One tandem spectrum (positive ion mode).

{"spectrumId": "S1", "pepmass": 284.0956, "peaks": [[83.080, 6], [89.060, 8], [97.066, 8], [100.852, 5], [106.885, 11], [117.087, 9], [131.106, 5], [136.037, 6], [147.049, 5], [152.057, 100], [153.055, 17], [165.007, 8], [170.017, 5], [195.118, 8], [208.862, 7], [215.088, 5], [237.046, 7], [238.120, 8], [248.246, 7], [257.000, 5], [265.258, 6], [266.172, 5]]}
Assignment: Fragments with one fitting formula: 153.055 C8H9O3+, 131.106 C7H15O2+, 89.060 C4H9O2+. No confident formula. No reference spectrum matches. Retention 1.0 min.

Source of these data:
Sample origin: Homo sapiens
Mass spectrometer: maXis
Study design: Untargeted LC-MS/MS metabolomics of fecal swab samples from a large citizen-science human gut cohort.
Clinical group: unhealthy (not otherwise specified)
Extract: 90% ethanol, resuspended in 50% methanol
Material: feces
Study: AmericanGut3K dataset
